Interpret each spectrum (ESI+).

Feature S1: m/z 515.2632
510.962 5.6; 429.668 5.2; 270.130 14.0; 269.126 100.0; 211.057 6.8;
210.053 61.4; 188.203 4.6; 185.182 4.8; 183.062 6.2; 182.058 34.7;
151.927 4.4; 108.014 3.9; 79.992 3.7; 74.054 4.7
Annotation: Tentative composition C28H36N4NaO4+. (p = 0.53). Eluted at 93 s.
Peak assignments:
- m/z 182.058 C10H9NNaO+
- m/z 210.053 C11H9NNaO2+
- m/z 269.126 C14H18N2NaO2+

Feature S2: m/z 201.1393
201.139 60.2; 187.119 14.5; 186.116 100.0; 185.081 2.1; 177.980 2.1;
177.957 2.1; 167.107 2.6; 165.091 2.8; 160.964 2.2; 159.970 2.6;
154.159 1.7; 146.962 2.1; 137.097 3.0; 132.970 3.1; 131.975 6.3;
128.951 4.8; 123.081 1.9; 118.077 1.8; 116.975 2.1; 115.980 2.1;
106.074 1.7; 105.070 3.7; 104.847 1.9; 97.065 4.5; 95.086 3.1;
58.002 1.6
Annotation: Tentative composition C13H17N2+. The call may need more than this one scan. (p = 0.54). Eluted at 138 s.
Peak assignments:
- m/z 186.116 C12H14N2+•
- m/z 201.139 C13H17N2+ (precursor)

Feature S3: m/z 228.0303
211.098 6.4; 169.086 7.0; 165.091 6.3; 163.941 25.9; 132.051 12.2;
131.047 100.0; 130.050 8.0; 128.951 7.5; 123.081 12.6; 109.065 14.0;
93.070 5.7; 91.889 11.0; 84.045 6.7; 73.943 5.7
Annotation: Unknown. Eluted at 138 s.

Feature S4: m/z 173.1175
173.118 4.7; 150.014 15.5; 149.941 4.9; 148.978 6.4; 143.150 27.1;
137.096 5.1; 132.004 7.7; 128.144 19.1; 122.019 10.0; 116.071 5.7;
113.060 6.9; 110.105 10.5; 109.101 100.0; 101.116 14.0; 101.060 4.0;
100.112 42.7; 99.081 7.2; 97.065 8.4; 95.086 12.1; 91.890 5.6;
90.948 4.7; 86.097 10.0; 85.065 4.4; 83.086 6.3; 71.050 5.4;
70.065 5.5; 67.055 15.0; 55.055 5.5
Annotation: Mass differences fit CH2O2 + H2O to 109.101. By mass alone: 116.071 C5H10NO2+, 113.060 C6H9O2+, 109.101 C8H13+, 100.112 C6H14N+, 99.081 C6H11O+, 97.065 C6H9O+, 95.086 C7H11+, 83.086 C6H11+, 71.050 C4H7O+, 67.055 C5H7+, 55.055 C4H7+. Eluted at 181 s.

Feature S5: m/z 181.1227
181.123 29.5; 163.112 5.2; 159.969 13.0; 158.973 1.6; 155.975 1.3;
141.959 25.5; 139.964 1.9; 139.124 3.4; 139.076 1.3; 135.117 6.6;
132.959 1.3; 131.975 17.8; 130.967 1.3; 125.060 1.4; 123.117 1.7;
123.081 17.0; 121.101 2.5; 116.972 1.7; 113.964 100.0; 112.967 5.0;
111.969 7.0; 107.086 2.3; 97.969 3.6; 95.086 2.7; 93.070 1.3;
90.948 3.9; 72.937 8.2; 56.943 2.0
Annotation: Tentative composition C11H17O2+. This ion alone may not settle the call. Much of the strong signal is not assigned to this ion. Eluted at 239 s.

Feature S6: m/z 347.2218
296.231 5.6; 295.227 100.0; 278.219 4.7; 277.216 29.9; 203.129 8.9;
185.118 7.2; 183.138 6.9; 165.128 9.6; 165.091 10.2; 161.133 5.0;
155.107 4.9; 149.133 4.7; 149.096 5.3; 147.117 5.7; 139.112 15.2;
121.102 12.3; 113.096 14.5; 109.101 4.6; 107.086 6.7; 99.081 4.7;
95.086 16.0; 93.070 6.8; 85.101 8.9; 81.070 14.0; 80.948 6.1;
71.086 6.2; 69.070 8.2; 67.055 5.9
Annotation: Ion C21H31O4+, likely [M+H]+ of C21H30O4; structure open. (p = 0.77). Eluted at 242 s.
Peak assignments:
- m/z 67.055 C5H7+
- m/z 69.070 C5H9+
- m/z 71.086 C5H11+
- m/z 81.070 C6H9+
- m/z 85.101 C6H13+
- m/z 93.070 C7H9+
- m/z 95.086 C7H11+
- m/z 99.081 C6H11O+
- m/z 107.086 C8H11+
- m/z 109.101 C8H13+
- m/z 113.096 C7H13O+
- m/z 121.102 C9H13+
- m/z 139.112 C9H15O+
- m/z 147.117 C11H15+
- m/z 149.096 C10H13O+
- m/z 149.133 C11H17+
- m/z 155.107 C9H15O2+
- m/z 161.133 C12H17+
- m/z 165.091 C10H13O2+
- m/z 165.128 C11H17O+
- m/z 183.138 C11H19O2+
- m/z 185.118 C10H17O3+
- m/z 203.129 C10H19O4+
- m/z 277.216 C18H29O2+ loss of C3H2O2

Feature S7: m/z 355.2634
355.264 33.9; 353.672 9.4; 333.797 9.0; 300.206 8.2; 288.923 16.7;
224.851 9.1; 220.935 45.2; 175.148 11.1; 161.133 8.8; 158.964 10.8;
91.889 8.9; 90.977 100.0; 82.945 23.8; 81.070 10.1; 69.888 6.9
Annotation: Composition C24H35O2+; not identified further. This scan alone may not settle the call. Much of the strong signal is not assigned to this ion. Eluted at 256 s.

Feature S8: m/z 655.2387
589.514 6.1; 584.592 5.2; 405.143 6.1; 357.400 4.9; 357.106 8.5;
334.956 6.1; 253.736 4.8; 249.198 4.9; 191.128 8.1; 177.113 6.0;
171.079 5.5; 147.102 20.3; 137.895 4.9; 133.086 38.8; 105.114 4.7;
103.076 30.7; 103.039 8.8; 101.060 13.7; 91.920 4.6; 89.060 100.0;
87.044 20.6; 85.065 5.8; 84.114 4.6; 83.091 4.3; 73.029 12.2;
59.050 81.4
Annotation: By mass alone: 147.102 C7H15O3+, 133.086 C6H13O3+, 103.076 C5H11O2+, 103.039 C4H7O3+, 101.060 C5H9O2+, 89.060 C4H9O2+, 87.044 C4H7O2+, 85.065 C5H9O+, 73.029 C3H5O2+, 59.050 C3H7O+. Eluted at 259 s.

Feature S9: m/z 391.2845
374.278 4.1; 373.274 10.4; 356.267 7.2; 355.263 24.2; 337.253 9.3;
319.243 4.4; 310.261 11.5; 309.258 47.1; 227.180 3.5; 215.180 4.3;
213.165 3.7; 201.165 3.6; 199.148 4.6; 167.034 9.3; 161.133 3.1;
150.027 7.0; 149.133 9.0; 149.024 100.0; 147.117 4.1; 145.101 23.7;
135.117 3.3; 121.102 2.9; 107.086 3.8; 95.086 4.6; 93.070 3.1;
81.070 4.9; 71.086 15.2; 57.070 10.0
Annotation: Likely 12-Ketolithocholic acid, CC(CCC(=O)O)C1CCC2C3CCC4CC(O)CCC4(C)C3CC(=O)C12C or a close isomer (C24H38O4, [M+H]+). Likely class: Steroids and steroid derivatives. (p = 0.75). Eluted at 278 s.
Ranked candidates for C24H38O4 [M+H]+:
- 12-Ketolithocholic acid, CC(CCC(=O)O)C1CCC2C3CCC4CC(O)CCC4(C)C3CC(=O)C12C 0.29
- 3beta-Hydroxy-11-oxo-5beta-cholan-24-oic Acid, CC(CCC(=O)O)C1CCC2C3CCC4CC(O)CCC4(C)C3C(=O)CC12C 0.12
- 3alpha,7beta-Dihydroxy-5beta-chol-22-en-24-oic Acid, CC(C=CC(=O)O)C1CCC2C3C(O)CC4CC(O)CCC4(C)C3CCC12C 0.06
- 7beta-Hydroxy-12-oxo-5beta-cholan-24-oic Acid, CC(CCC(=O)O)C1CCC2C3C(O)CC4CCCCC4(C)C3CC(=O)C12C 0.05
- something else 0.48
Peak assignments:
- m/z 57.070 C4H9+
- m/z 71.086 C5H11+
- m/z 81.070 C6H9+
- m/z 95.086 C7H11+
- m/z 145.101 C11H13+
- m/z 147.117 C11H15+
- m/z 149.024 C8H5O3+
- m/z 149.133 C11H17+
- m/z 167.034 C8H7O4+
- m/z 199.148 C15H19+
- m/z 215.180 C16H23+
- m/z 309.258 C23H33+ loss of CH6O4
- m/z 319.243 C24H31+ loss of H8O4
- m/z 337.253 C24H33O+ loss of 3 H2O
- m/z 355.263 C24H35O2+ loss of 2 H2O
- m/z 373.274 C24H37O3+ loss of H2O

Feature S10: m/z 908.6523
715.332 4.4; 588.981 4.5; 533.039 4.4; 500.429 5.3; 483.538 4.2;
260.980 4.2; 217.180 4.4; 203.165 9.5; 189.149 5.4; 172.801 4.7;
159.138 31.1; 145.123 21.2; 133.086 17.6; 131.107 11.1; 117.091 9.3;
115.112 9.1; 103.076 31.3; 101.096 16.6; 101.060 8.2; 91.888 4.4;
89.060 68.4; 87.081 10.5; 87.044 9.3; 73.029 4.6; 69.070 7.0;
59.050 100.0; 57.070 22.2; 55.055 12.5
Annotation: Ion C44H94NO17+, likely [M+NH4]+ of C44H90O17; structure open. Likely class: Organooxygen compounds. (p = 0.74). Eluted at 302 s.
Peak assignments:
- m/z 55.055 C4H7+
- m/z 57.070 C4H9+
- m/z 59.050 C3H7O+
- m/z 69.070 C5H9+
- m/z 73.029 C3H5O2+
- m/z 87.044 C4H7O2+
- m/z 87.081 C5H11O+
- m/z 89.060 C4H9O2+
- m/z 101.060 C5H9O2+
- m/z 101.096 C6H13O+
- m/z 103.076 C5H11O2+
- m/z 115.112 C7H15O+
- m/z 117.091 C6H13O2+
- m/z 131.107 C7H15O2+
- m/z 133.086 C6H13O3+
- m/z 145.123 C8H17O2+
- m/z 159.138 C9H19O2+
- m/z 189.149 C10H21O3+
- m/z 203.165 C11H23O3+
- m/z 217.180 C12H25O3+

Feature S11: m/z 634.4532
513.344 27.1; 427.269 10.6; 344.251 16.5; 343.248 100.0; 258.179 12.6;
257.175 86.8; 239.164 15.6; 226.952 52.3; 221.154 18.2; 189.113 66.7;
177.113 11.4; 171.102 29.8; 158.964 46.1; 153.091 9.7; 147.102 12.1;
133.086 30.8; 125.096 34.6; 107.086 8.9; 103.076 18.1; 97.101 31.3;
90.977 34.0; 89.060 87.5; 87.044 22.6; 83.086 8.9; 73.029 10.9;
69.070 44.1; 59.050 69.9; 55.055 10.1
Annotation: Ion C33H64NO10+, likely [M+NH4]+ of C33H60O10; structure open. (p = 0.90). Eluted at 364 s.
Peak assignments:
- m/z 55.055 C4H7+
- m/z 59.050 C3H7O+
- m/z 69.070 C5H9+
- m/z 73.029 C3H5O2+
- m/z 83.086 C6H11+
- m/z 87.044 C4H7O2+
- m/z 89.060 C4H9O2+
- m/z 97.101 C7H13+
- m/z 103.076 C5H11O2+
- m/z 107.086 C8H11+
- m/z 125.096 C8H13O+
- m/z 133.086 C6H13O3+
- m/z 147.102 C7H15O3+
- m/z 153.091 C9H13O2+
- m/z 171.102 C9H15O3+
- m/z 177.113 C8H17O4+
- m/z 189.113 C9H17O4+
- m/z 221.154 C14H21O2+
- m/z 239.164 C14H23O3+
- m/z 257.175 C14H25O4+
- m/z 343.248 C19H35O5+

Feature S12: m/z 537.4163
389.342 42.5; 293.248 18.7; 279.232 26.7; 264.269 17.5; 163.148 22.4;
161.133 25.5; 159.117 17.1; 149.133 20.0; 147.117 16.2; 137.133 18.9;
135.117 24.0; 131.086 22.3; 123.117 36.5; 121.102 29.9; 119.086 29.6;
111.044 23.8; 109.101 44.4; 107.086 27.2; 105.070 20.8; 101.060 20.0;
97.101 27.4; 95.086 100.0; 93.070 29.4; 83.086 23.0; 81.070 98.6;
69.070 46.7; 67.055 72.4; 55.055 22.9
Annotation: Tentative formulas, best first: C32H57O6+ (score 0.71, explains 100%). The first would be C32H56O6 as [M+H]+. Under C32H57O6+: fragments: 389.342 C26H45O2+, 293.248 C19H33O2+, 279.232 C18H31O2+, 163.148 C12H19+, 161.133 C12H17+, 159.117 C12H15+, 149.133 C11H17+, 147.117 C11H15+, 137.133 C10H17+, 135.117 C10H15+, 131.086 C10H11+, 123.117 C9H15+, 121.102 C9H13+, 119.086 C9H11+, 111.044 C6H7O2+, 109.101 C8H13+, 107.086 C8H11+, 105.070 C8H9+, 101.060 C5H9O2+, 97.101 C7H13+, 95.086 C7H11+, 93.070 C7H9+, 83.086 C6H11+, 81.070 C6H9+, 69.070 C5H9+, 67.055 C5H7+, 55.055 C4H7+. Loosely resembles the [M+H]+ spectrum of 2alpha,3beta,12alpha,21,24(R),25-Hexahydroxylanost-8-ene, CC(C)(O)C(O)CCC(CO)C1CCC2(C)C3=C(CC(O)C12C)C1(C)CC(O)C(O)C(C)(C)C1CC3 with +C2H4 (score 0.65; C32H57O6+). Eluted at 386 s.

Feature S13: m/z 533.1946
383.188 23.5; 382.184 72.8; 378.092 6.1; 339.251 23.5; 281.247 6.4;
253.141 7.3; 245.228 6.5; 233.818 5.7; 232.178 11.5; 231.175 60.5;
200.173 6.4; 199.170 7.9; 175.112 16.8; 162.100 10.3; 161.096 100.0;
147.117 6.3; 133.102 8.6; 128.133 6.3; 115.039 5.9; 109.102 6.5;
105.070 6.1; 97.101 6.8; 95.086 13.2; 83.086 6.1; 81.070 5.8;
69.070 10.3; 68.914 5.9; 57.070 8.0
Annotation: By mass alone: 147.117 C11H15+, 133.102 C10H13+, 115.039 C5H7O3+, 109.102 C8H13+, 105.070 C8H9+, 97.101 C7H13+, 95.086 C7H11+, 83.086 C6H11+, 81.070 C6H9+, 69.070 C5H9+, 57.070 C4H9+. Eluted at 405 s.

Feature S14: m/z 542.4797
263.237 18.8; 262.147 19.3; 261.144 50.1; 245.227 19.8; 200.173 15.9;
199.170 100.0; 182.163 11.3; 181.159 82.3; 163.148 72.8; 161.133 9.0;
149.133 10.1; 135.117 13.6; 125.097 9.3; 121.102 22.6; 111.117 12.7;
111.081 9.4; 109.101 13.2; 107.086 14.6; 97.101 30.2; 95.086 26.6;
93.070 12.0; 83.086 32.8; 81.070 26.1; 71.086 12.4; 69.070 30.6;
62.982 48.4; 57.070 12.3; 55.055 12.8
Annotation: By mass alone: 163.148 C12H19+, 161.133 C12H17+, 149.133 C11H17+, 135.117 C10H15+, 125.097 C8H13O+, 121.102 C9H13+, 111.117 C8H15+, 111.081 C7H11O+, 109.101 C8H13+, 107.086 C8H11+, 97.101 C7H13+, 95.086 C7H11+, 93.070 C7H9+, 83.086 C6H11+, 81.070 C6H9+, 71.086 C5H11+, 69.070 C5H9+, 57.070 C4H9+. Tentative formulas, best first: C32H64NO5+ (score 0.26, explains 76%). Eluted at 445 s.

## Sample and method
Species: Homo sapiens
Instrument: Q Exactive
Study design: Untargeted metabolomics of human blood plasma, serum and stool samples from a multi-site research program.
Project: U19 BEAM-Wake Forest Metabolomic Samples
Keywords: Serum, Plasma, Fecal
Accession: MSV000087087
